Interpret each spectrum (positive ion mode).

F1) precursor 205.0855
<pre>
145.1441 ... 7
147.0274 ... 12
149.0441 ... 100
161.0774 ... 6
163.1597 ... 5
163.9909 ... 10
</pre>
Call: Ion formula probably C12H13O3+. A better scan would help confirm this. Much of the strong signal is not assigned to this ion. It comes off at 221 s.

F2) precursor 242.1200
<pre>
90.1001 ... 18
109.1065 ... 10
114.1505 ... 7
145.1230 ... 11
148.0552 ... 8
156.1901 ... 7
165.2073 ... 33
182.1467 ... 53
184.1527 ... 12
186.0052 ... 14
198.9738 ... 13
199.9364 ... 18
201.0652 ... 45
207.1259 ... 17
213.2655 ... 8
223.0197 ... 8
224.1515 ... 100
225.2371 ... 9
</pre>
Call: Ion formula probably C12H20NO2S+. A better scan would help confirm this. Much of the strong signal is not assigned to this ion. It comes off at 313 s.

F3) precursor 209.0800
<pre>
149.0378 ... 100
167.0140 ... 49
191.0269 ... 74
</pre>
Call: Reads as calcium adduct ion (CaC5H17N2O4+). A better scan would help confirm this. Confidence 0.55. It comes off at 509 s.

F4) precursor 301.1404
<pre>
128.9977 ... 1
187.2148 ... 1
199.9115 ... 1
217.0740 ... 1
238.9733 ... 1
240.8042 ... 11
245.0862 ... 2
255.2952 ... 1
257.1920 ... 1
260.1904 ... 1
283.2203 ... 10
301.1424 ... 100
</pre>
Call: Composition C16H22NaO4+; not identified further. Another ion of the same compound would help confirm this. It comes off at 350 s.

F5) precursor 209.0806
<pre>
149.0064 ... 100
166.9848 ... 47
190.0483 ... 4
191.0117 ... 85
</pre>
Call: Ion formula probably C11H13O4+. A better scan would help confirm this. Much of the strong signal is not assigned to this ion. It comes off at 291 s.

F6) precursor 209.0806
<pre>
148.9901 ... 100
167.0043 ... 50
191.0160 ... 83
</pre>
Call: Ion formula probably C11H13O4+. A better scan would help confirm this. Much of the strong signal is not assigned to this ion. It comes off at 242 s.

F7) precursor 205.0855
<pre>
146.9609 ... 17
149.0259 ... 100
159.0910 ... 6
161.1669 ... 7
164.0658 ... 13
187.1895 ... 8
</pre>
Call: Ion formula probably C12H13O3+. Much of the strong signal is not assigned to this ion. It comes off at 189 s.

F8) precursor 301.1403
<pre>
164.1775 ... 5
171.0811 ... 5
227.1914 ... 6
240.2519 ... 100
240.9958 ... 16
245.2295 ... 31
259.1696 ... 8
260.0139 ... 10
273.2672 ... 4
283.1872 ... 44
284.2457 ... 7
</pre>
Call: Composition C16H22NaO4+; not identified further. Another ion of the same compound would help confirm this. It comes off at 296 s.

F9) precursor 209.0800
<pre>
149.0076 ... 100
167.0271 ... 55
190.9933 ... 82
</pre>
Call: Ion formula probably C11H13O4+. A better scan would help confirm this. Much of the strong signal is not assigned to this ion. It comes off at 364 s.

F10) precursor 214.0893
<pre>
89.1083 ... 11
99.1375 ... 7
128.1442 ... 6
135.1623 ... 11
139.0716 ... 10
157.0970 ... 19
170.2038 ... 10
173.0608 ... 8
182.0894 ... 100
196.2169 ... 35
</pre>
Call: Composition C10H16NO2S+; not identified further. A better scan would help confirm this. Much of the strong signal is not assigned to this ion. It comes off at 166 s.

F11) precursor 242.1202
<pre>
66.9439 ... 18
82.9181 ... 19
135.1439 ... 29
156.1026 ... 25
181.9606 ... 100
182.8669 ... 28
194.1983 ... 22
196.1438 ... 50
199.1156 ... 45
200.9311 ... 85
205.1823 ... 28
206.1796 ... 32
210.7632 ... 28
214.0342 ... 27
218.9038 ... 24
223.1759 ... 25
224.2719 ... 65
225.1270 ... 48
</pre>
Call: Neutral losses: HNCO to 199.1156. Fragments with one fitting formula: 156.1026 C8H14NO2+. It comes off at 284 s.

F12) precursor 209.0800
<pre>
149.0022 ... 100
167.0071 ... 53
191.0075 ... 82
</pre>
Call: Ion formula probably C11H13O4+. Much of the strong signal is not assigned to this ion. It comes off at 415 s.

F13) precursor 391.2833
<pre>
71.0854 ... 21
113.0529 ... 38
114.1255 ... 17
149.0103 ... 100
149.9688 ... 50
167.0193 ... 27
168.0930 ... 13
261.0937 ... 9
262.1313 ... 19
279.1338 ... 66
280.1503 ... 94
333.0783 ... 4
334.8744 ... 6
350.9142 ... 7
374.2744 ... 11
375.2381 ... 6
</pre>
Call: Composition C24H39O4+; not identified further. A better scan would help confirm this. Much of the strong signal is not assigned to this ion. It comes off at 651 s.

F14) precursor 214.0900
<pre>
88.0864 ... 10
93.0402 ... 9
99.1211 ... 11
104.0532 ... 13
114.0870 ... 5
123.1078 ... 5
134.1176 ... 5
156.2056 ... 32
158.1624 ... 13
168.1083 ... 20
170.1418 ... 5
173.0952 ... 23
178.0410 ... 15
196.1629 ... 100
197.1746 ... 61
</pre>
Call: Fragments with one fitting formula: 88.0864 C3H10N3+. It comes off at 523 s.

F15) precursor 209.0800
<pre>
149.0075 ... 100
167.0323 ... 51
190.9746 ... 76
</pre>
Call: Ion formula probably C11H13O4+. A better scan would help confirm this. Much of the strong signal is not assigned to this ion. It comes off at 646 s.

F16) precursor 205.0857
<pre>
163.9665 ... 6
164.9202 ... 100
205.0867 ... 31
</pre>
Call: Ion formula probably C12H13O3+. A better scan would help confirm this. It comes off at 167 s.

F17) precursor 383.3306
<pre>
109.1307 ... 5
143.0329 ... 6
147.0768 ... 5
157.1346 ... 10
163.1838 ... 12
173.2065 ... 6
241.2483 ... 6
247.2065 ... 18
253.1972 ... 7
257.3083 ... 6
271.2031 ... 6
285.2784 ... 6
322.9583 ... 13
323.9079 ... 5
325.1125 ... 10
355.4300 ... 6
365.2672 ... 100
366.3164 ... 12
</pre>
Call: Ion formula probably C27H43O+. A better scan would help confirm this. It comes off at 180 s.

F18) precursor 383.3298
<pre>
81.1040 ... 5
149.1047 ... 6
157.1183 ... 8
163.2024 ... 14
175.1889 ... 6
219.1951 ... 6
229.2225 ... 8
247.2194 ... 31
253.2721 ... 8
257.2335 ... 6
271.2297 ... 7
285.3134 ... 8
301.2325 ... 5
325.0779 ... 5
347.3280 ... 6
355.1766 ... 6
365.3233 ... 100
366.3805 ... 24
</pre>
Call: Ion formula probably C27H43O+. It comes off at 496 s.

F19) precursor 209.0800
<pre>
100.1115 ... 16
120.9817 ... 14
128.9532 ... 5
137.0268 ... 5
138.9926 ... 16
139.1226 ... 17
148.9895 ... 8
149.0232 ... 100 [C8H5O3+ (C3H8O lost)]
149.0594 ... 9 [C9H9O2+ (C2H4O2 lost)]
167.0311 ... 5
181.9239 ... 9
182.1904 ... 13
191.0905 ... 4
191.1069 ... 6
206.0688 ... 7
207.0754 ... 5
209.0820 ... 16 [precursor]
</pre>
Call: Ion formula probably C11H13O4+. Confidence 0.53. It comes off at 200 s.

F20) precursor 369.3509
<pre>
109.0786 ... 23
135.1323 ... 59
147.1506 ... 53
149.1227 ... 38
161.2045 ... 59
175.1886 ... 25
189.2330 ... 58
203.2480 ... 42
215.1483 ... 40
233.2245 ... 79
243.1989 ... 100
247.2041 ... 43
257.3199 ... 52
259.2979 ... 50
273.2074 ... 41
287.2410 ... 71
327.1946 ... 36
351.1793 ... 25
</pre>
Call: Composition C27H45+; not identified further. A better scan would help confirm this. Much of the strong signal is not assigned to this ion. It comes off at 425 s.

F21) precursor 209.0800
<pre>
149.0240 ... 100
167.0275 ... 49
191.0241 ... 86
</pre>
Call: Ion C11H13O4+, likely [M+H]+ of C11H12O4; structure open. Much of the strong signal is not assigned to this ion. It comes off at 443 s.

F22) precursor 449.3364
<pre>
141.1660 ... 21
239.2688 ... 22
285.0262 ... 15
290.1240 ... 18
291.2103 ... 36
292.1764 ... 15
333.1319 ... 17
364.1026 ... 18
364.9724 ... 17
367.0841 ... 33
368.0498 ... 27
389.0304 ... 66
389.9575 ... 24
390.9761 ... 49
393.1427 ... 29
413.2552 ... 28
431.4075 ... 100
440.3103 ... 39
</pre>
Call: Ion formula probably C26H45N2O4+. A better scan would help confirm this. Much of the strong signal is not assigned to this ion. It comes off at 635 s.

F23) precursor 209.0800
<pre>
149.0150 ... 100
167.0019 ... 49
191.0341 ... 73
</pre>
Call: Ion formula probably C11H13O4+. A better scan would help confirm this. Much of the strong signal is not assigned to this ion. It comes off at 578 s.

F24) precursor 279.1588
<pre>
149.0230 ... 100 [C8H5O3+]
239.9194 ... 5
</pre>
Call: Ion C16H23O4+, likely [M+H]+ of C16H22O4; structure open. Likely class: Benzene and substituted derivatives. Confidence 0.92. It comes off at 163 s.
Structure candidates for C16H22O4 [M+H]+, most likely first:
Dibutyl phthalate, CCCCOC(=O)c1ccccc1C(=O)OCCCC: 0.30
Diisobutyl phthalate, CC(C)COC(=O)c1ccccc1C(=O)OCC(C)C: 0.08
MEHP, CCCCC(CC)COC(=O)c1ccccc1C(=O)O: 0.05
Octyl hydrogen phthalate, CCCCCCCCOC(=O)c1ccccc1C(=O)O: 0.05
other: 0.52

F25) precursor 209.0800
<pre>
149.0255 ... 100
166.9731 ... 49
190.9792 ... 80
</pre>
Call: Ion formula probably C11H13O4+. Much of the strong signal is not assigned to this ion. It comes off at 552 s.

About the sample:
Instrument: LTQ Velos ETD
Method: LC-MS/MS lipidomics, positive mode
Run type: blank
Data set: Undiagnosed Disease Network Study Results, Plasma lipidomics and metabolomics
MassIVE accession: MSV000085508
